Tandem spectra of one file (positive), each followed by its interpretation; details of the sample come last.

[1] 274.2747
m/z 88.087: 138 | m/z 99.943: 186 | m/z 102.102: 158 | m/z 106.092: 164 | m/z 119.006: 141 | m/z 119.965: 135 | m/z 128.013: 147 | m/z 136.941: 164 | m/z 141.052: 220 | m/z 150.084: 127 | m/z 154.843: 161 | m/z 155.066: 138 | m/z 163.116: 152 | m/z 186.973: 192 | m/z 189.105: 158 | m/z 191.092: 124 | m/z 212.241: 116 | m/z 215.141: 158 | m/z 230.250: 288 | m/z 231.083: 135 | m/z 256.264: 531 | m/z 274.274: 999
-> Ion formula probably C16H36NO2+. Some main peaks are unassigned, so the spectrum may be mixed. Retention 5.6 min.

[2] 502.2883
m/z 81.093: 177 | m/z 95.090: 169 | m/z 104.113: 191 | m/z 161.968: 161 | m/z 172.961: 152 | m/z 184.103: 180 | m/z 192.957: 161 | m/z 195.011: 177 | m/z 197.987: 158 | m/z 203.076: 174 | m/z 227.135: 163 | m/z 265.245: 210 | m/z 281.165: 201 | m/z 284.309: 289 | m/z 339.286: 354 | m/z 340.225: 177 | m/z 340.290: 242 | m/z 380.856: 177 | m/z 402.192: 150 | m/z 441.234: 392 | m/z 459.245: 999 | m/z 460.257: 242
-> The ion is C23H46NNaO7P+. This scan alone may not settle the call. Retention 7.0 min.

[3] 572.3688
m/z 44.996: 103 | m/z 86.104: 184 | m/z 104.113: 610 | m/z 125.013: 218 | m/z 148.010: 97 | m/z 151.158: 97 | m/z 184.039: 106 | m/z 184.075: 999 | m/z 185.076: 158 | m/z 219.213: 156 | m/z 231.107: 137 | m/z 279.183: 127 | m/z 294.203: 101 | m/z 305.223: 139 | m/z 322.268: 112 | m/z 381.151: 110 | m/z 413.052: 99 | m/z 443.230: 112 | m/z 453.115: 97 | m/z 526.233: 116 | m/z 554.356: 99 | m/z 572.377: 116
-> Ion formula probably C30H55NO7P+. Retention 7.1 min.

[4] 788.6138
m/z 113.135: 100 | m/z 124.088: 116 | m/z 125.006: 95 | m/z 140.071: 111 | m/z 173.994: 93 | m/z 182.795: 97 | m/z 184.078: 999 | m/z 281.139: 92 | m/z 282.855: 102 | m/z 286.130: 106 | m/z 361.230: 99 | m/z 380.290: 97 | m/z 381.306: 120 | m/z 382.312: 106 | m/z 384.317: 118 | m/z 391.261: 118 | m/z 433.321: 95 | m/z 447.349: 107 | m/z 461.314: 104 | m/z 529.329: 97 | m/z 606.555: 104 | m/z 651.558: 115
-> Ion formula probably C44H87NO8P+. Some main peaks are unassigned, so the spectrum may be mixed. Retention 9.2 min.

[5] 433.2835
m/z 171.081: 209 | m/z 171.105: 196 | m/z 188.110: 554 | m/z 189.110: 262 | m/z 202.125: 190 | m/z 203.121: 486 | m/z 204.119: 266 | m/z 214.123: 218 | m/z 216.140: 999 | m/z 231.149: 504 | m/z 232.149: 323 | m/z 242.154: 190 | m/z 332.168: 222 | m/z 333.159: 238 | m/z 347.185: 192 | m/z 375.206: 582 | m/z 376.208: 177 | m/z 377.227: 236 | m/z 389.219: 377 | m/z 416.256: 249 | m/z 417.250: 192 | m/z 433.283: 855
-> Ion C28H37N2O2+, likely [M+H]+ of C28H36N2O2; structure open. Some main peaks are unassigned, so the spectrum may be mixed. Retention 9.4 min.

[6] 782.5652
m/z 89.068: 72 | m/z 104.113: 69 | m/z 117.102: 106 | m/z 122.108: 78 | m/z 140.071: 76 [C7H10NO2+] | m/z 184.076: 999 [C12H10NO+] | m/z 184.120: 73 | m/z 185.077: 70 | m/z 187.153: 72 | m/z 189.132: 70 | m/z 201.129: 93 | m/z 257.131: 73 [C13H22O3P+] | m/z 299.154: 78 | m/z 361.310: 81 [C24H41O2+] | m/z 369.804: 94 | m/z 377.122: 92 | m/z 431.201: 70 | m/z 554.291: 81 | m/z 641.580: 104 | m/z 643.995: 73 | m/z 780.630: 82 | m/z 782.574: 110
-> Ion C44H81NO8P+, likely [M+H]+ of C44H80NO8P; structure open. Likely class: Glycerophospholipids. Estimated probability 0.75. Retention 9.9 min.

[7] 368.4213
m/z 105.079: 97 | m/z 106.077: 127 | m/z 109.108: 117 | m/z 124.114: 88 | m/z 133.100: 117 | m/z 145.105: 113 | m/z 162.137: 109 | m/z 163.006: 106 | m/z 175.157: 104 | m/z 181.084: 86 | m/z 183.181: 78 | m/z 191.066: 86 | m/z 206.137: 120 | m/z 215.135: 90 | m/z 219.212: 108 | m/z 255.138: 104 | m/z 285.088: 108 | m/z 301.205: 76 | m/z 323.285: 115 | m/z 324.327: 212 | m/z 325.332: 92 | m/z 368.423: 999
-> Small ions: 133.100 C10H13+. Retention 12.0 min.

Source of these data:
Species: Mus musculus
Instrument: maXis
Preparation in this study: Tissue and swab extracts in ethanol-water (9:1) or methanol-water (1:1) with sulfa drug internal standards; reverse phase C18 LC-MS, ESI positive, maXis impact HD QTOF.
Sample: sex: female; genotype: germ free; extract: methanol-water (1:1); health: healthy; method: extraction methanol-water (1:1); C18 positive ESI
Data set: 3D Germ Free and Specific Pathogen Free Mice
